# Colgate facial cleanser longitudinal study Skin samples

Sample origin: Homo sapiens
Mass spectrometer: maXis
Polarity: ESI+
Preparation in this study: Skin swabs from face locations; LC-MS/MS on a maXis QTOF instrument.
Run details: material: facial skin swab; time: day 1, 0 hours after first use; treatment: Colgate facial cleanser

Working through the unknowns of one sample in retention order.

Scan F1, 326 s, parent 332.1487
105.0324 3
149.0596 100 C9H9O2+
150.0600 13
315.1248 13 C18H19O5+
Result: [M+NH4]+ of C18H18O5; best candidate, uncertain: Diethylene glycol dibenzoate, O=C(OCCOCCOC(=O)c1ccccc1)c1ccccc1.
Structure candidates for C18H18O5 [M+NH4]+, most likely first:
- Diethylene glycol dibenzoate, O=C(OCCOCCOC(=O)c1ccccc1)c1ccccc1, p=0.63
- something else, p=0.37

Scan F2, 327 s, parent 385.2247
89.0587 6 C4H9O2+
133.0850 7 C6H13O3+
151.0963 36 C6H15O4+
282.2787 25
283.2781 7
305.2687 100 C17H37O4+
306.2714 11
Result: [M+H]+ of C17H36O7S; a weak lead is 2-[2-(2-undecoxyethoxy)ethoxy]ethyl hydrogen sulfate, CCCCCCCCCCCOCCOCCOCCOS(=O)(=O)O or something close to it.
Structure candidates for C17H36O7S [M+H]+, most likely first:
- 2-[2-(2-undecoxyethoxy)ethoxy]ethyl hydrogen sulfate, CCCCCCCCCCCOCCOCCOCCOS(=O)(=O)O, p=0.61
- something else, p=0.39

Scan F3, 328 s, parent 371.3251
85.0268 6
105.0309 3
105.0676 4
116.0304 4
149.0611 13
181.1240 4
226.2468 4
268.2619 100 C17H34NO+
269.2673 32
295.2315 3
308.2997 6
315.1167 3
346.2096 6
347.2057 5
Result: Tentative composition C21H43N2O3+. A better scan would help confirm this.

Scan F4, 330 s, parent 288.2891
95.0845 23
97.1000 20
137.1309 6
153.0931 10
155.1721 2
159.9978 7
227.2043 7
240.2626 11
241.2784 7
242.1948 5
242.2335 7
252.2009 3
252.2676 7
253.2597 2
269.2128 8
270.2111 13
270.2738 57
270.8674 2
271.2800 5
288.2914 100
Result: Tentative composition C17H38NO2+.

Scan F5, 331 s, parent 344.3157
81.0709 6 C6H9+
93.0393 4
101.0954 5 C6H13O+
105.0301 5
133.1023 5 C10H13+
157.1198 5
163.0737 32
164.0749 9
173.1222 5
189.1072 4
225.2193 8 C15H29O+
235.2074 4
236.2117 3
240.2303 67 C15H30NO+
242.2343 5
243.1910 5
255.2308 6 C16H31O2+
261.2538 5
266.2798 7
278.2820 9 C19H36N+
279.2754 4
282.2742 4
289.2625 4
291.2681 5 C20H35O+
307.2779 5
308.2934 100 C20H38NO+
309.2998 22
311.1681 6
326.3090 30
327.2060 14
327.3035 9
328.3178 4
330.4031 5
342.2186 4
342.2991 3
344.3160 29 C20H42NO3+ precursor
Result: Likely formula C20H41NO3 ([M+H]+, ion C20H42NO3+).
Structure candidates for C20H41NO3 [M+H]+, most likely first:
- 12-hydroxy-N-(2-hydroxyethyl)octadecanamide, CCCCCCC(O)CCCCCCCCCCC(=O)NCCO, p=0.06
- CCCCCCCCCCCCCCCCNC(C(=O)O)C(C)O, p=0.04
- something else, p=0.90

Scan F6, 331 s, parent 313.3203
87.1008 4
97.0633 4
103.1265 4
117.0554 7
141.0939 4
149.0539 2
155.1008 3
169.0686 3
179.1811 2
189.1654 3
190.1241 2
197.0602 5
211.1693 3
227.0739 6
251.1181 2
258.1899 2
265.2243 3
268.2632 73 C17H34NO+
269.2659 17
270.2670 4
279.2025 3
293.1428 2
293.1811 3
293.2147 7
294.2162 4
313.3191 100 C19H41N2O+ precursor
Result: Likely formula C19H40N2O ([M+H]+, ion C19H41N2O+).

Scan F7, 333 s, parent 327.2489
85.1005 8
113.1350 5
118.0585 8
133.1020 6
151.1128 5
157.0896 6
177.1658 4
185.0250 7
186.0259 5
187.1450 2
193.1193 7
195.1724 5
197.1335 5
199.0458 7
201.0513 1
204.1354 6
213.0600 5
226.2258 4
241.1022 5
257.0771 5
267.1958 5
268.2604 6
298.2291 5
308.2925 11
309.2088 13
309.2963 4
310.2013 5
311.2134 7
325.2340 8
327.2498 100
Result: Tentative composition C17H36NaO4+. Another ion of the same compound would help confirm this.

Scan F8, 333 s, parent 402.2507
120.0856 4
133.0833 3
133.1010 4
134.0912 5
151.0967 6 C6H15O4+
237.1098 7
257.2474 7 C16H33O2+
268.0284 4
288.1595 3
304.9176 3
305.2656 100 C17H37O4+
306.2677 19
322.2940 27
323.2966 9
343.1932 4
364.2072 3
384.2424 5 C17H38NO6S+
385.2718 4
400.2099 4
400.3001 4
Result: Likely formula C17H36O7S ([M+NH4]+, ion C17H40NO7S+).
Structure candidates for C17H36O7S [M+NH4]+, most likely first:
- 2-[2-(2-undecoxyethoxy)ethoxy]ethyl hydrogen sulfate, CCCCCCCCCCCOCCOCCOCCOS(=O)(=O)O, p=0.47
- something else, p=0.53

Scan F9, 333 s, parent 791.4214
327.2494 100 C17H36NaO4+
328.2528 15
407.2074 46
408.2119 10
409.2071 4
Result: Tentative composition C34H72NaO14S2+.
Structure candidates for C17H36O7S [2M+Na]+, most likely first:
- 2-[2-(2-undecoxyethoxy)ethoxy]ethyl hydrogen sulfate, CCCCCCCCCCCOCCOCCOCCOS(=O)(=O)O, p=0.30
- something else, p=0.70

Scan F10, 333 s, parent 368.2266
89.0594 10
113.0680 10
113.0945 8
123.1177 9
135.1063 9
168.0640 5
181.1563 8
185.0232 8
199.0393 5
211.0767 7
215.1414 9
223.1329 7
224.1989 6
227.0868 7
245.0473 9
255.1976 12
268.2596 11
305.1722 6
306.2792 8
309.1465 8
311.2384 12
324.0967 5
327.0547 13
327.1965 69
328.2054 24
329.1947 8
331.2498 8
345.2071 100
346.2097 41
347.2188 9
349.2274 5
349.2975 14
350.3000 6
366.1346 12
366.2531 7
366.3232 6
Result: Fragments with one fitting formula: 123.1177 C9H15+, 89.0594 C4H9O2+.

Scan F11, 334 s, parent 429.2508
89.0584 6 C4H9O2+
133.0832 6
195.1237 27 C8H19O5+
196.1227 5
349.2950 100 C19H41O5+
350.2974 22
Result: [M+H]+ of C19H40O8S; a weak lead is CCCCCCCCCCCOCCOCCOCCOCCOS(=O)(=O)O or something close to it. Likely class: Organic sulfuric acids and derivatives.
Structure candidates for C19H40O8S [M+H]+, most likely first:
- CCCCCCCCCCCOCCOCCOCCOCCOS(=O)(=O)O, p=0.54
- something else, p=0.46

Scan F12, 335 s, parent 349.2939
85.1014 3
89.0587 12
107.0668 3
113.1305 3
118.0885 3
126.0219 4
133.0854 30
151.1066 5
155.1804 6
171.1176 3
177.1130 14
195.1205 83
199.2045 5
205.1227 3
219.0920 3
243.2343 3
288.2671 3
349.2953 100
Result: Composition C19H41O5+; not identified further. A better scan would help confirm this.

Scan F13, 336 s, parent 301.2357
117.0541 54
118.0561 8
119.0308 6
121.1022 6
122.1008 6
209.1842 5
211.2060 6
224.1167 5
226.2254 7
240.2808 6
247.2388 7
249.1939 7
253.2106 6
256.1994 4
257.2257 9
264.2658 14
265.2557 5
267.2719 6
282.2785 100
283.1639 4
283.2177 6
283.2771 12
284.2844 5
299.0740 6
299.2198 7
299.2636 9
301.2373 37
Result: Fragments with one fitting formula: 117.0541 C5H9O3+.

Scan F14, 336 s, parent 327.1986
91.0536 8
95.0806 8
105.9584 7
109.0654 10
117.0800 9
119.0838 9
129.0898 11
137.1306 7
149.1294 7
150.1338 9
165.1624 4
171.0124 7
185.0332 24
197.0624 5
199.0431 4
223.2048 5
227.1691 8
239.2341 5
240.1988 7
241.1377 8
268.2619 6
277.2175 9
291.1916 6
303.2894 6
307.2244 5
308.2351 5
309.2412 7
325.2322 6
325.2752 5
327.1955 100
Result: Tentative composition C18H31O3S+. A better scan would help confirm this.

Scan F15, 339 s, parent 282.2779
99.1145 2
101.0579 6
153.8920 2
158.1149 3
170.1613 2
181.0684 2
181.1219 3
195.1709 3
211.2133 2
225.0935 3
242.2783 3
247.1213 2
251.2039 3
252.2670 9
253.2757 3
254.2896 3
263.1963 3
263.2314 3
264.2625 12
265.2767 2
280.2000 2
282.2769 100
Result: Tentative composition C18H36NO+.

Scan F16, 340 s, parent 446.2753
89.0573 7
105.0741 11 C5H13S+
151.1157 5
165.0978 10
173.1223 7
177.1152 6
178.1167 8
183.1295 5
195.1182 10
201.0199 11 C8H9O4S+
203.1439 5 C14H19O+
205.1241 7 C10H21O2S+
236.9888 6
239.1667 6
245.1293 9
246.1916 9
251.2384 6 C17H31O+
261.0244 8
271.2011 5
275.0737 5
277.2192 8 C15H33O2S+
299.7550 6
325.2712 6
342.2237 7
349.2927 100 C19H41O5+
350.3004 27
351.3002 10
363.2569 6
365.1328 5
367.3225 9
380.3511 6
384.2793 9
385.3115 7
409.2883 6
432.2825 9
444.3625 5
Result: Likely formula C19H40O8S ([M+NH4]+, ion C19H44NO8S+). Likely class: Organic sulfuric acids and derivatives. A better scan would help confirm this.
Structure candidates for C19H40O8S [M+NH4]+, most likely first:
- CCCCCCCCCCCOCCOCCOCCOCCOS(=O)(=O)O, p=0.43
- something else, p=0.57
